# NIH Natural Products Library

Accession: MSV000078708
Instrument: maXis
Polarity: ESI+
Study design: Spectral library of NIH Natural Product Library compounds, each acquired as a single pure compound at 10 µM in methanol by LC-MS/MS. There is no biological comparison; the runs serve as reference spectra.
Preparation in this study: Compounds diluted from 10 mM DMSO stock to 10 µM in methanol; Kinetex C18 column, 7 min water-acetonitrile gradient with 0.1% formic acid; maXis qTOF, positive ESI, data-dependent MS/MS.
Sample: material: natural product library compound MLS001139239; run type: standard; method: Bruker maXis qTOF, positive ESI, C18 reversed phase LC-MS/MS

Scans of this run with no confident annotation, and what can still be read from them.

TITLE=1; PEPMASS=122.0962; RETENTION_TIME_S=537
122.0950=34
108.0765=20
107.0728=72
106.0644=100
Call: [M+H]+ of C8H11N; best candidate, uncertain: N,N-Dimethylaniline, CN(C)c1ccccc1. Class: Pyridines and derivatives.
Fragment ions: 122.0950 C8H12N+ precursor | 106.0644 C7H8N+ loss of CH4
Ranked candidates for C8H11N [M+H]+: 59% N,N-Dimethylaniline, CN(C)c1ccccc1 | 5% 2,4,6-Trimethylpyridine, Cc1cc(C)nc(C)c1 | 36% not listed

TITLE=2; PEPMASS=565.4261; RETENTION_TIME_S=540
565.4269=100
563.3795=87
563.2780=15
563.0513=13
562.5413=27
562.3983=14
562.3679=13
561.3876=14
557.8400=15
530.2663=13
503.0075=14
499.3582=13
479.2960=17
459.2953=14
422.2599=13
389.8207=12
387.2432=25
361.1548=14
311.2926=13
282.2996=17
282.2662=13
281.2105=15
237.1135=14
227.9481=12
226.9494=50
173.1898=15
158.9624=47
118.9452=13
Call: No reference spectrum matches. Formula: undetermined. Fragments with one fitting formula: 173.1898 C11H25O+.

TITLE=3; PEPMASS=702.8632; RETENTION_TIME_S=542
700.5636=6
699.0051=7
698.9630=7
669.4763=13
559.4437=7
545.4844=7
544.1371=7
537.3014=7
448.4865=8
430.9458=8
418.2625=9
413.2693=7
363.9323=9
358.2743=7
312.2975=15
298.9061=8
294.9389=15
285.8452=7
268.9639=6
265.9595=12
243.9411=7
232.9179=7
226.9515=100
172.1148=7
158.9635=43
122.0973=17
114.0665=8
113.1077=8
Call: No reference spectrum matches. Formula: undetermined. Fragments with one fitting formula: 122.0973 C8H12N+, 113.1077 C6H13N2+.

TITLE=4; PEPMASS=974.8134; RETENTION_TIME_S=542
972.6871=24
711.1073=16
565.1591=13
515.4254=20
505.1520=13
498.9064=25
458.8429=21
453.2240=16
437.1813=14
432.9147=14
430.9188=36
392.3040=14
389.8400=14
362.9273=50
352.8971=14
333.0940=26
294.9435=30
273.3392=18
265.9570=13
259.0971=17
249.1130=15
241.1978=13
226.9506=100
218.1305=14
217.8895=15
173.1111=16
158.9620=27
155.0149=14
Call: Ion formula probably C63H108NO6+. Some main peaks are unassigned, so the spectrum may be mixed.

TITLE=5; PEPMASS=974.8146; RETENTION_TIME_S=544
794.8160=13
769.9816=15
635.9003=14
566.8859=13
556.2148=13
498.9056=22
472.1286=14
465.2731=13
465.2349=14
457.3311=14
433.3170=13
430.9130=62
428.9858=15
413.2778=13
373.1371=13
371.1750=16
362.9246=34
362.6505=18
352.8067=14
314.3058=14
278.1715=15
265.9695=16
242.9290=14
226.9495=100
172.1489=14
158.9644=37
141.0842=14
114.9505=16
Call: Ion formula probably C63H108NO6+. Some main peaks are unassigned, so the spectrum may be mixed.

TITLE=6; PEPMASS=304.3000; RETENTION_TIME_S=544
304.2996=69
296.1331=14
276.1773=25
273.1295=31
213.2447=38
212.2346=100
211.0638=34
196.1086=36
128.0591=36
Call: Ion formula probably C21H38N+. Some main peaks are unassigned, so the spectrum may be mixed.

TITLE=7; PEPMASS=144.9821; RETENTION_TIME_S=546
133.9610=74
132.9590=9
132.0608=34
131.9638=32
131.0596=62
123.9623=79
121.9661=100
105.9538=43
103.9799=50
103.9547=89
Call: Likely inorganic or metal-containing ion.

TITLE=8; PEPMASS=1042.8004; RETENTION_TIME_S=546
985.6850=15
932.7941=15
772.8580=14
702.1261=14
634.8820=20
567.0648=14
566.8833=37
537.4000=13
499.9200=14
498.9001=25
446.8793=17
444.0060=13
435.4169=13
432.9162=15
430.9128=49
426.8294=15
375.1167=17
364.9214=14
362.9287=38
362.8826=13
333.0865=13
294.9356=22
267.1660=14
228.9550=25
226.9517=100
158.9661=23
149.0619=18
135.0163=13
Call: Ion formula probably C64H109NNaO8+. This ion alone may not settle the call. Some main peaks are unassigned, so the spectrum may be mixed.

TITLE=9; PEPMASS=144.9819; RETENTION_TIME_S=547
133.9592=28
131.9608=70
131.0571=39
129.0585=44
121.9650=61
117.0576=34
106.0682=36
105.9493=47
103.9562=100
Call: Ion formula probably C5H2N2NaS+. This scan alone may not settle the call. Some main peaks are unassigned, so the spectrum may be mixed.

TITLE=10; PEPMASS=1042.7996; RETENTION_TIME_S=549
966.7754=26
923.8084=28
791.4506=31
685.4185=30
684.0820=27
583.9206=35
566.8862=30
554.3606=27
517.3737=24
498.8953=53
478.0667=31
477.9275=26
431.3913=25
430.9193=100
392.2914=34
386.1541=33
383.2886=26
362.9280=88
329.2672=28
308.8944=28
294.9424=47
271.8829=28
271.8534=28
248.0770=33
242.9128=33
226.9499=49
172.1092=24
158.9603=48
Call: Ion formula probably C64H109NNaO8+. This ion alone may not settle the call. Some main peaks are unassigned, so the spectrum may be mixed.

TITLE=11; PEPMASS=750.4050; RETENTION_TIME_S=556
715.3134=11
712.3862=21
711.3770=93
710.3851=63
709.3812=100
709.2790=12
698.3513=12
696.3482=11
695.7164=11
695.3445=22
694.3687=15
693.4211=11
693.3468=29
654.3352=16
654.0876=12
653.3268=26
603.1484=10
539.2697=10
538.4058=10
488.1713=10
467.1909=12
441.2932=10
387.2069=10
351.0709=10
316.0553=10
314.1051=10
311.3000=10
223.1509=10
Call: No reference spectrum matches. Tentative formulas, best first: C39H60NO13+ 0.18.

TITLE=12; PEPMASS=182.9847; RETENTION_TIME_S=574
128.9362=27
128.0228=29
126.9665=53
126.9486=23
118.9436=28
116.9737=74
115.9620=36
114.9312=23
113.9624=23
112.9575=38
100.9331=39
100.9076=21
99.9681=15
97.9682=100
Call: Likely inorganic or metal-containing ion. This scan alone may not settle the call.
